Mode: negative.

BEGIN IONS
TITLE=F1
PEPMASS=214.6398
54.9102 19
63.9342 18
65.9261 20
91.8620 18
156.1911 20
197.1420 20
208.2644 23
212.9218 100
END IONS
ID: Likely inorganic or metal-containing ion. tR 13.0 min. Energy setting: 30.

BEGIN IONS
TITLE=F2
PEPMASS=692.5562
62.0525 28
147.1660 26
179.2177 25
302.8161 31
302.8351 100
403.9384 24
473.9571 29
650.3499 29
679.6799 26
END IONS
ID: Likely inorganic or metal-containing ion. tR 13.0 min. Energy setting: 30.

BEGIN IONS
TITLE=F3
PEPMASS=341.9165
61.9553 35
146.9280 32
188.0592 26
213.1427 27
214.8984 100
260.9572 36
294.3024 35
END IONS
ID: Likely inorganic or metal-containing ion. tR 13.0 min. Energy setting: 30.

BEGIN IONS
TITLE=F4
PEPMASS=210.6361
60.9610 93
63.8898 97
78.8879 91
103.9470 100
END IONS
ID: Likely inorganic or metal-containing ion. tR 13.0 min. Energy setting: 30.

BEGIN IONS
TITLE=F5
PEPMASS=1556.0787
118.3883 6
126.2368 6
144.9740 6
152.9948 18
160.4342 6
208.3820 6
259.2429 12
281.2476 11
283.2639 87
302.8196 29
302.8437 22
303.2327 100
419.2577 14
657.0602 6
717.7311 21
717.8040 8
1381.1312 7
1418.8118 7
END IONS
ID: Best ion formula, uncertain: C86H157O19P2-. tR 13.1 min. Energy setting: 30.
Assigned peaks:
- m/z 152.9948 C3H6O5P-
- m/z 259.2429 C19H31-
- m/z 281.2476 C18H33O2-
- m/z 283.2639 C18H35O2-
- m/z 303.2327 C20H31O2-
- m/z 419.2577 C28H35O3-

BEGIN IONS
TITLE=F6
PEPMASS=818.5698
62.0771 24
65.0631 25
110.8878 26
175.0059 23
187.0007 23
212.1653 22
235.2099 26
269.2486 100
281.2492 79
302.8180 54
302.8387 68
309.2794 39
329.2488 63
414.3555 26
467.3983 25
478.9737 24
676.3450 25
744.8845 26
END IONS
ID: A weak lead: PE 42:6, C47H82NO8P, [M-H]-. tR 13.1 min. Energy setting: 30.

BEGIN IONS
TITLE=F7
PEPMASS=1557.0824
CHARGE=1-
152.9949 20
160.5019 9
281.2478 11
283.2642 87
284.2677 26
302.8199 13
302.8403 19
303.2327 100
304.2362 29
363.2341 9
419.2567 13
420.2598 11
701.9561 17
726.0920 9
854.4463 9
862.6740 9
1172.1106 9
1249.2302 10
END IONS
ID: Likely the lipid CL 76:5 (C85H156O17P2, [M+HCOO]-). What was isolated is the M+1 isotope of that ion. tR 13.1 min. Energy setting: 30.

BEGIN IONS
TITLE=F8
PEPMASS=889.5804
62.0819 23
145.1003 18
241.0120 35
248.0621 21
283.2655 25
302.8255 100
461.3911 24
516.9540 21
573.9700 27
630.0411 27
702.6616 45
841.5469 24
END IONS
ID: Best ion formula, uncertain: C47H86O13P-. Some main peaks are unassigned, so the spectrum may be mixed. tR 13.1 min. Energy setting: 30.

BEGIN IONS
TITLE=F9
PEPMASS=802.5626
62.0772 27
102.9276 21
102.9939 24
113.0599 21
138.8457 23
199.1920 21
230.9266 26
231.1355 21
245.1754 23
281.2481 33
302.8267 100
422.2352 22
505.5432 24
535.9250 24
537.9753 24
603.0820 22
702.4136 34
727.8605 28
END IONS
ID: Best ion formula, uncertain: C43H81NO10P-. A better scan would help confirm this. Some main peaks are unassigned, so the spectrum may be mixed. tR 13.1 min. Energy setting: 30.

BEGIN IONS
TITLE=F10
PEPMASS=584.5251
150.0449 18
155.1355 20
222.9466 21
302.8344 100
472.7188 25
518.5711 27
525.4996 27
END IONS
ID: Likely inorganic or metal-containing ion. tR 13.1 min. Energy setting: 30.

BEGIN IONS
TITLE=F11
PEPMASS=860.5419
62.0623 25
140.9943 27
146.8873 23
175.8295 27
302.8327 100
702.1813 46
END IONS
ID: Best ion formula, uncertain: C46H80NNaO10P-. Another ion of the same compound would help confirm this. Some main peaks are unassigned, so the spectrum may be mixed. tR 13.2 min. Energy setting: 30.

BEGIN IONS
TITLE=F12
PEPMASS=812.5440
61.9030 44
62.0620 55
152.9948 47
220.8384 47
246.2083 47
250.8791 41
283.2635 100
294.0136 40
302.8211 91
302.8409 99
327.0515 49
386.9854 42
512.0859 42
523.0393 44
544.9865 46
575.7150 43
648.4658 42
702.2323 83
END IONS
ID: Best ion formula, uncertain: C44H79NO10P-. Some main peaks are unassigned, so the spectrum may be mixed. tR 13.2 min. Energy setting: 30.

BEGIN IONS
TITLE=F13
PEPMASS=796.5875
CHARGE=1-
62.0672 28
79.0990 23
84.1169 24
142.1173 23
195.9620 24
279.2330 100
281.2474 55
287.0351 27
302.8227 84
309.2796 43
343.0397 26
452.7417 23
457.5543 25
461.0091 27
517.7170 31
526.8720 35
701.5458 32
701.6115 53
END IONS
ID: Best ion formula, uncertain: C45H83NO8P-. tR 13.2 min. Energy setting: 30.

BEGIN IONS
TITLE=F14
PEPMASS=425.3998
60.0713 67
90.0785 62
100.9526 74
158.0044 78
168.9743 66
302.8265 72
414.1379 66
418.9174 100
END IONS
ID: Best ion formula, uncertain: C27H53O3-. Some main peaks are unassigned, so the spectrum may be mixed. tR 13.2 min. Energy setting: 30.

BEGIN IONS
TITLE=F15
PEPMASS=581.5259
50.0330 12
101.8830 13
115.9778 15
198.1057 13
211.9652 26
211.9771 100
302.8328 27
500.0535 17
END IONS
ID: Likely inorganic or metal-containing ion. tR 13.2 min. Energy setting: 30.

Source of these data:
Instrument: Thermo Q Exactive HF-X Orbitrap
Preparation in this study: Cells treated 24 h, MTBE/methanol lipid extraction with SPLASH LIPIDOMIX internal standard; reversed phase C30 LC, Q Exactive HF-X, polarity switching, MS 200-1400 m/z.
Run details: run type: pooled QC; method: data-dependent MS2, negative mode; chromatography: Reversed phase; Thermo Accucore C30 (150 x 2.1mm,2.6um); material: Hep3B Cells
Data set: Hep3B PNPLA3 wild type and PNPLA3(I148M) lipidomics
Repository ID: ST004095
